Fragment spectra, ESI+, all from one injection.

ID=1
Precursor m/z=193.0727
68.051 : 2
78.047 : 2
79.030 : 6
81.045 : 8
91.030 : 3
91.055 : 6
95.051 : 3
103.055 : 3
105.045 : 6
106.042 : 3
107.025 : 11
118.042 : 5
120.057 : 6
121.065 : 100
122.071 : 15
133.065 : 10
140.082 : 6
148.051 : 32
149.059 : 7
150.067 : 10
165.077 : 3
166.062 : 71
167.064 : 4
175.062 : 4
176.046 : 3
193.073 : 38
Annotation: Composition C8H9N4O2+; not identified further. RT = 54 s

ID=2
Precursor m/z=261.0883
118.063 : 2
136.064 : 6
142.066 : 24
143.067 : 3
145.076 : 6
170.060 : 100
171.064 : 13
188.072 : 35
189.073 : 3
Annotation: [M+H]+ of C13H12N2O4; best candidate, uncertain: O=C(O)C1Cc2c([nH]c3ccccc23)C(C(=O)O)N1. RT = 90 s.
Possible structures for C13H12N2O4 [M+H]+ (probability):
0.59 O=C(O)C1Cc2c([nH]c3ccccc23)C(C(=O)O)N1
0.41 other
Fragment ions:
m/z 142.066 C10H8N+
m/z 145.076 C9H9N2+
m/z 170.060 C11H8NO+ loss of C2H5NO3
m/z 188.072 C11H10NO2+ loss of C2H3NO2

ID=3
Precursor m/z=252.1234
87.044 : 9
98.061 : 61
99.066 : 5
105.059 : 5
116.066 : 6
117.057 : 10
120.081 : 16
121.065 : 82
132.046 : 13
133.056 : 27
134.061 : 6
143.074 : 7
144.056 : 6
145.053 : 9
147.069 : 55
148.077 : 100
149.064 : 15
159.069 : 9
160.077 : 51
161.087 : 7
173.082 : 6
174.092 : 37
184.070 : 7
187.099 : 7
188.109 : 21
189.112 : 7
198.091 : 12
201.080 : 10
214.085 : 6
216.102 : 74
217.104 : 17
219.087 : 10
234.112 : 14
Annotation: [M+H]+ of C13H17NO4; best candidate, uncertain: 4-[[2-(4-methoxyphenyl)-2-oxoethyl]amino]butanoic acid, COc1ccc(C(=O)CNCCCC(=O)O)cc1. Class: Organooxygen compounds. RT = 93 s.
Possible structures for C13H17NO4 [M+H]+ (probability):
0.70 4-[[2-(4-methoxyphenyl)-2-oxoethyl]amino]butanoic acid, COc1ccc(C(=O)CNCCCC(=O)O)cc1
0.30 other
Fragment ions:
m/z 87.044 C4H7O2+
m/z 98.061 C5H8NO+
m/z 120.081 C8H10N+
m/z 121.065 C8H9O+
m/z 132.046 C8H6NO+
m/z 147.069 C9H9NO+•
m/z 148.077 C9H10NO+
m/z 160.077 C10H10NO+ loss of C3H8O3
m/z 173.082 C8H13O4+ loss of C5H5N
m/z 174.092 C11H12NO+ loss of C2H6O3
m/z 198.091 C13H12NO+ loss of 3 H2O

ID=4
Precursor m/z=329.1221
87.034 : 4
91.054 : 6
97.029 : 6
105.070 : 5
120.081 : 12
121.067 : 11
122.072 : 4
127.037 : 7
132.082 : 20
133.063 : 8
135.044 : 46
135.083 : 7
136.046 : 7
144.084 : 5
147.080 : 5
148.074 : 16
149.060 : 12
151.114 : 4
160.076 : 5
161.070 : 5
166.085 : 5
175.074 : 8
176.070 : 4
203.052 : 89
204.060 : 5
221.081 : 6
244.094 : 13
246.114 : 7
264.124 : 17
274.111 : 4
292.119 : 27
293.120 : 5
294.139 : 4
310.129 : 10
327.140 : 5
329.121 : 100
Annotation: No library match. No confident formula. Small ions: 120.081 C8H10N+, 97.029 C5H5O2+. RT = 42 s

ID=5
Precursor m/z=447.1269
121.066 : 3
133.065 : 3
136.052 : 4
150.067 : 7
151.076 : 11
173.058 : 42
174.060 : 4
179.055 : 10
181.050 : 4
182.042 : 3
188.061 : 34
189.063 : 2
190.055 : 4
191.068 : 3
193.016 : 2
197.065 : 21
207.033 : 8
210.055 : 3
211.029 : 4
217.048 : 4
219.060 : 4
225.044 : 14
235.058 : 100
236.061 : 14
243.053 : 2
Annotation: Best ion formula, uncertain: C20H24NaO10+. RT = 53 s.
Fragment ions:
m/z 151.076 C9H11O2+
m/z 173.058 C9H10NaO2+
m/z 179.055 C6H11O6+
m/z 181.050 C9H9O4+
m/z 235.058 C10H12NaO5+

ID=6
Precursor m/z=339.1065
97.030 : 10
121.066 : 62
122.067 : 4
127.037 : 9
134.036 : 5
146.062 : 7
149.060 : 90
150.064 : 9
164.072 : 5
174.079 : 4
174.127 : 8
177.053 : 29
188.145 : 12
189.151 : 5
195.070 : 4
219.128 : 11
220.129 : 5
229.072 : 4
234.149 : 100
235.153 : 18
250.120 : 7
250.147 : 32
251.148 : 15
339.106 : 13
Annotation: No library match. No confident formula. Neutral losses: C6H10O5 to 177.053. Small ions: 121.066 C8H9O+. RT = 41 s

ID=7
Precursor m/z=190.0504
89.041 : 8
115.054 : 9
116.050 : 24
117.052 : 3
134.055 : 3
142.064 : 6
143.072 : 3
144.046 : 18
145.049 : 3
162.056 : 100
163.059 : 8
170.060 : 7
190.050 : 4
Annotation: Best ion formula, uncertain: C10H8NO3+. This spectrum alone may not be enough to confirm it. RT = 89 s.
Possible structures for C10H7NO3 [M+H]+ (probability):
0.57 Kynurenic acid, O=C(O)c1cc(=O)c2ccccc2[nH]1
0.04 8-hydroxy-2-quinolinecarboxylic acid, O=C(O)c1ccc2cccc(O)c2n1
0.39 other
Fragment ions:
m/z 115.054 C9H7+ loss of CHNO3
m/z 116.050 C8H6N+ loss of C2H2O3
m/z 162.056 C9H8NO2+ loss of CO
m/z 190.050 C10H8NO3+ precursor

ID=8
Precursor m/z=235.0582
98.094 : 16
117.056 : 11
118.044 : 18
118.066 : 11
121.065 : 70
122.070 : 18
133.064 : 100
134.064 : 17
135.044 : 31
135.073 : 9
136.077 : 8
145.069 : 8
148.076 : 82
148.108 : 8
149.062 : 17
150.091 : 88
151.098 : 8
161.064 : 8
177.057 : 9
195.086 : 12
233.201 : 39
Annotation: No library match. No confident formula. Small ions: 121.065 C8H9O+. RT = 51 s

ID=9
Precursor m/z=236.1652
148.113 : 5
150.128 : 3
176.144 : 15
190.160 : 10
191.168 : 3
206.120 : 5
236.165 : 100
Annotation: Ion C14H22NO2+, likely [M+H]+ of C14H21NO2; structure open. RT = 108 s.
Fragment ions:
m/z 148.113 C10H14N+ loss of C4H8O2
m/z 150.128 C10H16N+ loss of C4H6O2
m/z 176.144 C12H18N+ loss of C2H4O2
m/z 190.160 C13H20N+ loss of CH2O2
m/z 191.168 C13H21N+•
m/z 236.165 C14H22NO2+ precursor

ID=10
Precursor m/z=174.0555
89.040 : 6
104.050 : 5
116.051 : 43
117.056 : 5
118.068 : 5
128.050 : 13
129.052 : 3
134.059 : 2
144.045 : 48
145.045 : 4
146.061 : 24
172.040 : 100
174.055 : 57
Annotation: Ion C10H8NO2+, likely [M+H]+ of C10H7NO2; structure open. Class: Quinolines and derivatives. RT = 128 s.
Possible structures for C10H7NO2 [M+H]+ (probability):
0.46 4-oxo-1H-quinoline-3-carbaldehyde, O=Cc1c[nH]c2ccccc2c1=O
0.54 other
Fragment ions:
m/z 104.050 C7H6N+ loss of C3H2O2
m/z 116.051 C8H6N+ loss of C2H2O2
m/z 128.050 C9H6N+ loss of CH2O2
m/z 144.045 C9H6NO+ loss of CH2O
m/z 146.061 C9H8NO+ loss of CO
m/z 174.055 C10H8NO2+ precursor

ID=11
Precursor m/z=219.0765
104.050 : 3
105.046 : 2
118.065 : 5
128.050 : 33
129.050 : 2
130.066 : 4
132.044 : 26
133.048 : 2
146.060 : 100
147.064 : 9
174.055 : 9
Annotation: Ion C11H11N2O3+, likely [M+H]+ of C11H10N2O3; structure open. RT = 82 s.
Fragment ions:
m/z 118.065 C8H8N+
m/z 128.050 C9H6N+ loss of C2H5NO3
m/z 130.066 C9H8N+ loss of C2H3NO3
m/z 132.044 C8H6NO+ loss of C3H5NO2
m/z 146.060 C9H8NO+ loss of C2H3NO2
m/z 174.055 C10H8NO2+ loss of CH3NO

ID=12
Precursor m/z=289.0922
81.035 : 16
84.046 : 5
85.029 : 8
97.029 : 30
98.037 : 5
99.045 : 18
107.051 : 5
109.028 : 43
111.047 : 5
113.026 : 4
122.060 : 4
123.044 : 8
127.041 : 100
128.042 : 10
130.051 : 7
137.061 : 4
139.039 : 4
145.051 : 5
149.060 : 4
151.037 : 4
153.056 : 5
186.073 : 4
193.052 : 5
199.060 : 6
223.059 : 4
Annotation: Composition C12H17O8+; not identified further. A better scan would help confirm this. Some main peaks are unassigned, so the spectrum may be mixed. RT = 19 s

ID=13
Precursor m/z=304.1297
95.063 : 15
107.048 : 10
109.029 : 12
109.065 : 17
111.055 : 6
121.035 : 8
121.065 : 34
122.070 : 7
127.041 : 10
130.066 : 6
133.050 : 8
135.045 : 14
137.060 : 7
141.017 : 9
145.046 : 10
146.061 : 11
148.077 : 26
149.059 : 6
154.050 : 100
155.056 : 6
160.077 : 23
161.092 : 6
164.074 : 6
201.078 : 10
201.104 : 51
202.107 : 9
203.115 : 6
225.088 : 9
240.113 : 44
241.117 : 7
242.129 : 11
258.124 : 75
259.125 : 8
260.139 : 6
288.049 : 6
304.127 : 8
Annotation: Ion C15H18N3O4+, likely [M+H]+ of C15H17N3O4; structure open. RT = 36 s.
Possible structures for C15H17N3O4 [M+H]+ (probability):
0.17 COc1ccc(CC(=O)NC(Cc2cnc[nH]2)C(=O)O)cc1
0.83 other
Fragment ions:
m/z 107.048 C5H5N3+•
m/z 109.029 C6H5O2+
m/z 109.065 C7H9O+
m/z 121.065 C8H9O+
m/z 127.041 C9H5N+•
m/z 130.066 C9H8N+
m/z 133.050 C5H9O4+
m/z 135.045 C8H7O2+
m/z 137.060 C8H9O2+
m/z 146.061 C9H8NO+
m/z 148.077 C9H10NO+
m/z 154.050 C7H8NO3+
m/z 160.077 C10H10NO+
m/z 161.092 C6H13N2O3+
m/z 201.104 C12H13N2O+
m/z 225.088 C10H13N2O4+ loss of C5H5N
m/z 240.113 C14H14N3O+ loss of CH2O2 + H2O
m/z 258.124 C14H16N3O2+ loss of CH2O2
m/z 304.127 C15H18N3O4+ precursor

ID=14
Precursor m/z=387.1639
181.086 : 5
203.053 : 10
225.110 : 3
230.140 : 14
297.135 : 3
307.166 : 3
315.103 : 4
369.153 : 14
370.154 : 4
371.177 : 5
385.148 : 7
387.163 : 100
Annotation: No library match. No confident formula. Neutral losses: C6H10O5 to 225.110. RT = 76 s

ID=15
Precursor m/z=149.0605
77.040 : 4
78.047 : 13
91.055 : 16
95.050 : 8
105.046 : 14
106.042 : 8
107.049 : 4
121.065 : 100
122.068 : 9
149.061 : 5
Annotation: Best ion formula, uncertain: C9H9O2+. RT = 50 s.
Fragment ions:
m/z 78.047 C6H6+•
m/z 91.055 C7H7+ loss of C2H2O2
m/z 95.050 C6H7O+ loss of C3H2O
m/z 121.065 C8H9O+ loss of CO
m/z 149.061 C9H9O2+ precursor

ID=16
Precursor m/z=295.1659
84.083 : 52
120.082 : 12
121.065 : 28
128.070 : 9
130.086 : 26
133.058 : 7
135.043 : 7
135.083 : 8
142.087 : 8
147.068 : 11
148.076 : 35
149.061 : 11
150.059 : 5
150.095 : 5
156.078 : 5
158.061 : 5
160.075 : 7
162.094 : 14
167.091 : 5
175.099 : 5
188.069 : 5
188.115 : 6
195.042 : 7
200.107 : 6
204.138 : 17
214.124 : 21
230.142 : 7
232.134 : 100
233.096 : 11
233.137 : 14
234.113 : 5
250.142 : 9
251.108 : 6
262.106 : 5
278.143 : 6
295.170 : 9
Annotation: Best ion formula, uncertain: C15H23N2O4+. RT = 36 s.
Fragment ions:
m/z 120.082 C8H10N+
m/z 121.065 C8H9O+
m/z 130.086 C6H12NO2+
m/z 142.087 C7H12NO2+
m/z 147.068 C9H9NO+•
m/z 148.076 C9H10NO+
m/z 149.061 C9H9O2+
m/z 158.061 C10H8NO+
m/z 214.124 C14H16NO+ loss of CH7NO3
m/z 232.134 C14H18NO2+ loss of CH5NO2
m/z 234.113 C13H16NO3+ loss of C2H7NO
m/z 295.170 C15H23N2O4+ precursor

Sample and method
Source given for the study: food metagenome
Instrument: maXis
Preparation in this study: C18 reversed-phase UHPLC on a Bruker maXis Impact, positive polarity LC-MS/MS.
Material: corsican honey
Method: maXis Impact C18 RP-UHPLC positive mode
Setting: food
Title: GFOP CMI workshop test data
Keywords: CMI workshop
Accession: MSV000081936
